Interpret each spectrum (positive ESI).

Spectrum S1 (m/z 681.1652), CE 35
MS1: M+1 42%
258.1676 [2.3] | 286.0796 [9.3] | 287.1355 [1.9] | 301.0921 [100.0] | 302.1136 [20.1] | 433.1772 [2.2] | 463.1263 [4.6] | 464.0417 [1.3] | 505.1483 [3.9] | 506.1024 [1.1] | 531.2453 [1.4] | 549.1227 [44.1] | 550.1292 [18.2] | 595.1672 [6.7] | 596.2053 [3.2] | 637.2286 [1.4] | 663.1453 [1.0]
Candidate ion formulas, none certain: C24H34N4O17P+ (score 0.12, explains 89%). Losses from the precursor: C5H8O4 to 549.1227. RT 48.2 min.

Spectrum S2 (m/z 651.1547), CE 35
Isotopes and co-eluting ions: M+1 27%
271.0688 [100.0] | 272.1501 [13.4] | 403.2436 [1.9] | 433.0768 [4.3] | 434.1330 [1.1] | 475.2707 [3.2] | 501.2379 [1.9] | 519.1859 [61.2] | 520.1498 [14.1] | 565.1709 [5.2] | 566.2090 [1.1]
Ion formula C29H31O17+; adduct and structure open. This scan alone may not settle the call. Some main peaks are unassigned, so the spectrum may be mixed. RT 48.4 min.

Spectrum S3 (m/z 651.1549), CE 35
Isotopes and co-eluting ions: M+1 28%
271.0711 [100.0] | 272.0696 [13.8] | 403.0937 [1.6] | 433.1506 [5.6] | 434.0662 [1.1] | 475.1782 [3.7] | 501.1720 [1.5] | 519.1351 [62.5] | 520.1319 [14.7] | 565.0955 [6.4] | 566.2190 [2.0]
Ion formula C29H31O17+; adduct and structure open. This scan alone may not settle the call. Some main peaks are unassigned, so the spectrum may be mixed. RT 48.4 min.

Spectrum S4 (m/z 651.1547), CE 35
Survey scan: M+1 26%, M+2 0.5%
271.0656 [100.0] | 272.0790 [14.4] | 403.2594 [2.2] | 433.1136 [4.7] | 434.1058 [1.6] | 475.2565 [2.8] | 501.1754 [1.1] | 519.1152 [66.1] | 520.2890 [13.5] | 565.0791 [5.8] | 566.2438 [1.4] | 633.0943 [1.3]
C29H31O17+; most likely C29H30O17 as [M+H]+. No structure assigned. RT 48.5 min.
Assigned peaks: 271.0656: C8H15O10+; 433.1136: C21H21O10+; 519.1152: C24H23O13+

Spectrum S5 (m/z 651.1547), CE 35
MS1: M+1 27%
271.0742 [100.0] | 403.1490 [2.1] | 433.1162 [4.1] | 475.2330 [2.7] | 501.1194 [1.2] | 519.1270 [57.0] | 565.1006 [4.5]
Ion formula C29H31O17+; adduct and structure open. This scan alone may not settle the call. RT 48.5 min.
Assigned peaks: 271.0742: C19H11O2+; 519.1270: C28H23O10+

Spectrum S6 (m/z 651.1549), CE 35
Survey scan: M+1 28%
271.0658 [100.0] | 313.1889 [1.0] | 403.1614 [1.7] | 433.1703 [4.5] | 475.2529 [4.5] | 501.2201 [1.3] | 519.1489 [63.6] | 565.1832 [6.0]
Tentative composition C29H31O17+. RT 48.5 min.
Assigned peaks: 271.0658: C8H15O10+; 519.1489: C25H27O12+
Candidates for C29H30O17 [M+H]+, with the chance of each: Malonylapiin, O=C(O)CC(=O)OCC1OC(Oc2cc(O)c3c(=O)cc(-c4ccc(O)cc4)oc3c2)C(OC2OCC(O)(CO)C2O)C(O)C1O, p=10%; something else, p=90%

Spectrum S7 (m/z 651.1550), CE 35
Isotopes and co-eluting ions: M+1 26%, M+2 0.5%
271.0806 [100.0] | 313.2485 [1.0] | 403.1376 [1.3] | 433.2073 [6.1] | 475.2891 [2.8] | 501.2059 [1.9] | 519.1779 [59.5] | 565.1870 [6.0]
Ion formula C29H31O17+; adduct and structure open. This scan alone may not settle the call. RT 48.5 min.
Assigned peaks: 271.0806: C12H15O7+

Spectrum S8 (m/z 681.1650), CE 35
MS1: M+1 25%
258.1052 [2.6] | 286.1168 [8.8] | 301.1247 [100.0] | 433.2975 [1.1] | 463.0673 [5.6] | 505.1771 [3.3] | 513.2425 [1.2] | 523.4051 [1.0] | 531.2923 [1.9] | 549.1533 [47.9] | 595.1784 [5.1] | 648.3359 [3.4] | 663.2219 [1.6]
Candidate ion formulas, none certain: C24H34N4O17P+ (score 0.17, explains 79%). RT 48.7 min.

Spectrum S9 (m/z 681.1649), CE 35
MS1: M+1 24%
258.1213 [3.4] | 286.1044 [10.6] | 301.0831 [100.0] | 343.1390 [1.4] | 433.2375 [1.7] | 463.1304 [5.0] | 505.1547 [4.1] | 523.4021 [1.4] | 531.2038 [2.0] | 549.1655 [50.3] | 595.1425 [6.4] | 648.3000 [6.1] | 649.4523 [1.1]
Candidate ion formulas, none certain: C24H34N4O17P+ (score 0.08, explains 88%). RT 48.7 min.

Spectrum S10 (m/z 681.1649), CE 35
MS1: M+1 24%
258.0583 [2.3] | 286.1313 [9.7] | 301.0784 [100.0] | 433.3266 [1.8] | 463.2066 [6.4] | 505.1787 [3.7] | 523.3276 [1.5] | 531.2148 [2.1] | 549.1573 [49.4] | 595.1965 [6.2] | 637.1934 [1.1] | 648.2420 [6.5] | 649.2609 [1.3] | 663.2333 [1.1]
Tentative composition C30H33O18+. This scan alone may not settle the call. RT 48.8 min.

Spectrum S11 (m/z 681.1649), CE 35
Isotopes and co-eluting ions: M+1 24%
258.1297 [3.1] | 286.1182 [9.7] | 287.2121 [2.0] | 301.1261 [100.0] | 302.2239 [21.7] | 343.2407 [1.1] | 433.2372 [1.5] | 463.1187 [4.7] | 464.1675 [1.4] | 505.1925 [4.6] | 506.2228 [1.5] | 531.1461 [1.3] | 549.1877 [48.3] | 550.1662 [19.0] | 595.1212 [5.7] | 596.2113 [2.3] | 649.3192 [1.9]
Tentative composition C30H33O18+. This scan alone may not settle the call. RT 48.8 min.

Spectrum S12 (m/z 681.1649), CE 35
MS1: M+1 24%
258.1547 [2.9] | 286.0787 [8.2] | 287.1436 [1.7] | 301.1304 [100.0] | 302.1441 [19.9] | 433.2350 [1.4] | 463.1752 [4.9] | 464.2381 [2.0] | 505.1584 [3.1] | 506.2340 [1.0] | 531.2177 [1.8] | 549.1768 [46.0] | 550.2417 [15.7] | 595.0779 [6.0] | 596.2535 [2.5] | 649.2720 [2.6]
Tentative composition C30H33O18+. This scan alone may not settle the call. RT 48.8 min.

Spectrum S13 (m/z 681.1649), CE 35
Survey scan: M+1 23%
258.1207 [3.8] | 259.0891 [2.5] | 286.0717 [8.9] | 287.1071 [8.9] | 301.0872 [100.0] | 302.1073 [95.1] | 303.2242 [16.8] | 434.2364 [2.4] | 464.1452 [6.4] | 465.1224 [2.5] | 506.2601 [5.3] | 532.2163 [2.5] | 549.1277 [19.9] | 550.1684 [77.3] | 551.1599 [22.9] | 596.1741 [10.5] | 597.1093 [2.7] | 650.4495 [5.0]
Tentative composition C30H33O18+. This scan alone may not settle the call. RT 48.8 min.
Assigned peaks: 287.1071: C20H15O2+; 301.0872: C20H13O3+; 550.1684: C26H30O13+•; 596.1741: C27H32O15+•
Candidates for C30H32O18 [M+H]+, with the chance of each: Chrysoeriol 7-O-(6''-malonyl-apiosyl-glucoside), COc1cc(-c2cc(=O)c3c(O)cc(OC4OC(COC(=O)CC(=O)O)C(O)C(O)C4OC4OCC(O)(CO)C4O)cc3o2)ccc1O, p=25%; something else, p=75%

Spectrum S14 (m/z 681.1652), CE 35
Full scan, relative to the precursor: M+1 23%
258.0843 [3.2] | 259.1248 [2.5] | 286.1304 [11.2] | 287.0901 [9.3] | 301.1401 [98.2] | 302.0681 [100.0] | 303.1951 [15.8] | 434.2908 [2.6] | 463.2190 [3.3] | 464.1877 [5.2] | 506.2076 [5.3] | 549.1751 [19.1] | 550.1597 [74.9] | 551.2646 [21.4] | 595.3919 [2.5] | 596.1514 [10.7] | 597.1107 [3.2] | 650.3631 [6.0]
Tentative composition C30H33O18+. This scan alone may not settle the call. Some main peaks are unassigned, so the spectrum may be mixed. RT 48.8 min.

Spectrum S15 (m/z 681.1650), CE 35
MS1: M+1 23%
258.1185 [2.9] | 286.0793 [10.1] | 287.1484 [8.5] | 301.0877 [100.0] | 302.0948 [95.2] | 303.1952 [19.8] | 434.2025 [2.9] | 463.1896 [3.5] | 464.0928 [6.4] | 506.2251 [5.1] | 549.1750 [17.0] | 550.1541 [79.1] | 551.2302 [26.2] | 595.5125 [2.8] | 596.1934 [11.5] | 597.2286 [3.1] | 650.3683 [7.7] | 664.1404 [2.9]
Tentative composition C30H33O18+. This scan alone may not settle the call. RT 48.9 min.

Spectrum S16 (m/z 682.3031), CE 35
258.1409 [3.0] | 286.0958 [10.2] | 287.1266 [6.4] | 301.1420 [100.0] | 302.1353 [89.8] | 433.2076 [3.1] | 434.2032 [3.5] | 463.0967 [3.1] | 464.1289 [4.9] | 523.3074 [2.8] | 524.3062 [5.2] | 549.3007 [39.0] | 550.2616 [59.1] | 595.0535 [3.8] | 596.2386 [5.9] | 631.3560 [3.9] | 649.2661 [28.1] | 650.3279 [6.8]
Candidate ion formulas, none certain: C28H48N3O16+ (score 0.38, explains 85%). Losses from the precursor: C5H8O4 to 550.2616. The spectrum may be mixed. RT 49.0 min.

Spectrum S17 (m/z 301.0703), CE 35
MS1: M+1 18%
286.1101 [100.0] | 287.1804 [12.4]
Tentative composition C16H13O6+. This scan alone may not settle the call. Some main peaks are unassigned, so the spectrum may be mixed. RT 49.0 min.

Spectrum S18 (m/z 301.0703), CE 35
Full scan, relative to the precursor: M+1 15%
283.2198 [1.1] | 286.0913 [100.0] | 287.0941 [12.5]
Tentative composition C16H13O6+. This scan alone may not settle the call. Some main peaks are unassigned, so the spectrum may be mixed. RT 49.0 min.

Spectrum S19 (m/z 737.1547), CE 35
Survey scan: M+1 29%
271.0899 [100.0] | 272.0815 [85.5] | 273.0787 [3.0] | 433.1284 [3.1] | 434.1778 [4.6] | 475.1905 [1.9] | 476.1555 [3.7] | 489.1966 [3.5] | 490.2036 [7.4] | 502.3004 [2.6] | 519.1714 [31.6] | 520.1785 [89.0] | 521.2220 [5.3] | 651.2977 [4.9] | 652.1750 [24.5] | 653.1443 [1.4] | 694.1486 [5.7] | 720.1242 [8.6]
Candidate ion formulas, none certain: C26H34N4O19P+ (score 0.11, explains 88%). RT 49.1 min.

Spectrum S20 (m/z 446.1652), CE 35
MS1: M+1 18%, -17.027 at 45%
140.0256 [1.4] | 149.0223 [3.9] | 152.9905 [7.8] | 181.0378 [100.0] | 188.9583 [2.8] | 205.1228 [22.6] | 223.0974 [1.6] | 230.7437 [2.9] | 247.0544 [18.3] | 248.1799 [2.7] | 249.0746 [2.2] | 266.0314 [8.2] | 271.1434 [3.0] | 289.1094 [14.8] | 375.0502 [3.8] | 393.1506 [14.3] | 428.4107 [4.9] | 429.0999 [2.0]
Candidate ion formulas, none certain: C16H30N3NaO8P+ (score 0.12, explains 79%). RT 49.1 min.

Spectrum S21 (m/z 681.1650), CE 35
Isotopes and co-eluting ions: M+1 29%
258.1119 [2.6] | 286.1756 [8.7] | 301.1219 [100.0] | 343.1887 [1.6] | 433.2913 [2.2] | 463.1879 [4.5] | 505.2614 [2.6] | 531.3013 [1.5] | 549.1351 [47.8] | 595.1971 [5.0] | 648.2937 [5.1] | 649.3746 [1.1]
C30H33O18+; most likely C30H32O18 as [M+H]+. No structure assigned. This scan alone may not settle the call. RT 49.3 min.
Assigned peaks: 301.1219: C21H17O2+
Candidates for C30H32O18 [M+H]+, with the chance of each: Chrysoeriol 7-O-(6''-malonyl-apiosyl-glucoside), COc1cc(-c2cc(=O)c3c(O)cc(OC4OC(COC(=O)CC(=O)O)C(O)C(O)C4OC4OCC(O)(CO)C4O)cc3o2)ccc1O, p=10%; something else, p=90%

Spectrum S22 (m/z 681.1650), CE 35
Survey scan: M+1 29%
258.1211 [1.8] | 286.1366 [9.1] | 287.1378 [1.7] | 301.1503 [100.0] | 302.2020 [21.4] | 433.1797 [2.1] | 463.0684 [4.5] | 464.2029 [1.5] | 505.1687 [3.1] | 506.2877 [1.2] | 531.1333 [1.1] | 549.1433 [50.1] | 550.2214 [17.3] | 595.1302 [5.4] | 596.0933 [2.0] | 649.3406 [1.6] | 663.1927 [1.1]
Tentative composition C30H33O18+. This scan alone may not settle the call. RT 49.3 min.

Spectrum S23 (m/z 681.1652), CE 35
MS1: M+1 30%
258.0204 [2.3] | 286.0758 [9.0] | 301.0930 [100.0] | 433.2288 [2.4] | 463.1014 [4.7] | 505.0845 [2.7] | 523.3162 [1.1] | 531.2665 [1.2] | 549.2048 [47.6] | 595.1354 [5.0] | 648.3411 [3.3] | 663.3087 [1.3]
C30H33O18+; most likely C30H32O18 as [M+H]+. No structure assigned. This scan alone may not settle the call. RT 49.3 min.
Assigned peaks: 301.0930: C13H17O8+
Candidates for C30H32O18 [M+H]+, with the chance of each: Chrysoeriol 7-O-(6''-malonyl-apiosyl-glucoside), COc1cc(-c2cc(=O)c3c(O)cc(OC4OC(COC(=O)CC(=O)O)C(O)C(O)C4OC4OCC(O)(CO)C4O)cc3o2)ccc1O, p=10%; something else, p=90%

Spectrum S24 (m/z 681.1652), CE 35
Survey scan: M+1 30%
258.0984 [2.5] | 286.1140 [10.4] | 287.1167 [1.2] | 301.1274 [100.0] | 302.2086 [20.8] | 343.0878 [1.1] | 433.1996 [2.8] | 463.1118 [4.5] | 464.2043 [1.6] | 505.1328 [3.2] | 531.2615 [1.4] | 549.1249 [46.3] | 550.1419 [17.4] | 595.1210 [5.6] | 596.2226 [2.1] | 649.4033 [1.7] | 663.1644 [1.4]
C30H33O18+; most likely C30H32O18 as [M+H]+. No structure assigned. This scan alone may not settle the call. RT 49.3 min.
Assigned peaks: 301.1274: C14H21O7+; 549.1249: C25H25O14+
Candidates for C30H32O18 [M+H]+, with the chance of each: Chrysoeriol 7-O-(6''-malonyl-apiosyl-glucoside), COc1cc(-c2cc(=O)c3c(O)cc(OC4OC(COC(=O)CC(=O)O)C(O)C(O)C4OC4OCC(O)(CO)C4O)cc3o2)ccc1O, p=10%; something else, p=90%

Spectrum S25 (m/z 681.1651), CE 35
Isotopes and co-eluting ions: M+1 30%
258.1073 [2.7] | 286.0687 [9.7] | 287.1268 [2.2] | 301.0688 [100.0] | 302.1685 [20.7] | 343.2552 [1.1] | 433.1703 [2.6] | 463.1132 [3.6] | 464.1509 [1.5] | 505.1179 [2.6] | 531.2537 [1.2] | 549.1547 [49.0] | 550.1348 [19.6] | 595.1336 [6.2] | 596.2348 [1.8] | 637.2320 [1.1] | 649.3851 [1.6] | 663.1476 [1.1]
Tentative composition C30H33O18+. This scan alone may not settle the call. RT 49.4 min.

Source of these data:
Listed for the study as a whole: Petroselinum crispum, blank sample
MS platform: LTQ-FT (Thermo Fisher Scientific)
Sample: cultivar: Paramount; tissue: shoot; treatment: cultivation shelf grown
Dataset: LC-MS analysis of parsley
